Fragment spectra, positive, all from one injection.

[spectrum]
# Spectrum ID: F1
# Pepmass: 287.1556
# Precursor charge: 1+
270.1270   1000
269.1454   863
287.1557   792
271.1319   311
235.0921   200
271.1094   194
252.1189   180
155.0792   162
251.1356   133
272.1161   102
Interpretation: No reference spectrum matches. Formula: undetermined. Losses from the precursor: H2O to 269.1454, H2O + NH3 to 252.1189, 2 H2O to 251.1356. RT = 379 s

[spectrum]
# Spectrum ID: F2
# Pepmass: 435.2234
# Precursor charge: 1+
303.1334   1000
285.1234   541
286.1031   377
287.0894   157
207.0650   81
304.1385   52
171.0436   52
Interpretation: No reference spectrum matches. Ranked ion formulas (unconfirmed): C21H31N4O6+ (score 0.30, explains 100%). RT = 380 s

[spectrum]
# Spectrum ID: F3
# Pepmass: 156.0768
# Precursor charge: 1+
110.0713   1000 "C5H8N3+"
116.0705   474 "C5H10NO2+"
156.0768   189 "C6H10N3O2+ (precursor)"
111.0746   83
115.0866   72
95.0603   60 "C5H7N2+"
83.0605   38
93.0449   25
134.0116   15
111.0679   14
Interpretation: [M+H]+ of C6H9N3O2; best candidate, uncertain: histidine, NC(Cc1c[nH]cn1)C(=O)O. RT = 382 s.
Chance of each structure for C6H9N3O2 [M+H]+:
  histidine, NC(Cc1c[nH]cn1)C(=O)O (66%)
  none of these (34%)

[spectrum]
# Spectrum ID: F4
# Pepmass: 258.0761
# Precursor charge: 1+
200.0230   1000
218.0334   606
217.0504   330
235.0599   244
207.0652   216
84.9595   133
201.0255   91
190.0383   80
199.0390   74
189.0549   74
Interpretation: Likely calcium adduct ion: CaC8H16N3O4+. RT = 381 s

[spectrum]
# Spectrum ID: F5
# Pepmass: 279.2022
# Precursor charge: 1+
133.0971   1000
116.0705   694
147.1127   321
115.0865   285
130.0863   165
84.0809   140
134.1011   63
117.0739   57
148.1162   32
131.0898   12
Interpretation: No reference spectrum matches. Ranked ion formulas (unconfirmed): C11H27N4O4+ (score 0.69, explains 83%). If right, neutral C11H26N4O4, [M+H]+. If C11H27N4O4+: assigned ions: 147.1127 C6H15N2O2+, 133.0971 C5H13N2O2+, 130.0863 C6H12NO2+, 116.0705 C5H10NO2+, 115.0865 C5H11N2O+, 84.0809 C5H10N+. RT = 381 s

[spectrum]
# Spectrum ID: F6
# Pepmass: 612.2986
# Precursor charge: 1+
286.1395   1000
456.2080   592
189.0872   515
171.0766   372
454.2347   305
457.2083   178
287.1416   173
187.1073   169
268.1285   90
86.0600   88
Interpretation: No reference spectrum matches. Formula: undetermined. Fragments with one fitting formula: 171.0766 C7H11N2O3+, 86.0600 C4H8NO+. RT = 380 s

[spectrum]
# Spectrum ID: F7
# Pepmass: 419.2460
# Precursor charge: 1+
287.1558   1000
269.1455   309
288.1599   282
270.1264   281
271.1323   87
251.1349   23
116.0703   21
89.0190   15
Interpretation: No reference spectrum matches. Ranked ion formulas (unconfirmed): C23H36N2O3P+ (score 0.78, explains 92%). If right, neutral C23H35N2O3P, [M+H]+. RT = 380 s

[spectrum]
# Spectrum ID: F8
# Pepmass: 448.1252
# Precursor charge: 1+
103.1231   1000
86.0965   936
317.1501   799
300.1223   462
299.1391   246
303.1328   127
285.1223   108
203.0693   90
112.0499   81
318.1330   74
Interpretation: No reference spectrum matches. Formula: undetermined. Fragments with one fitting formula: 112.0499 C4H6N3O+, 103.1231 C5H15N2+, 86.0965 C5H12N+. Possible markers: 86.0965 (leucine or isoleucine immonium). RT = 381 s

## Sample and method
Organism: Homo sapiens
Instrument: Q Exactive
Extract: methanol, then water/methanol 4:1
Method: HILIC positive DDA Q Exactive
Treatment: tobramycin
Material: sputum
Clinical group: cystic fibrosis
Title: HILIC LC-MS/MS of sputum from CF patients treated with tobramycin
Keywords: Cystic fibrosis, HILIC, Sputum
MassIVE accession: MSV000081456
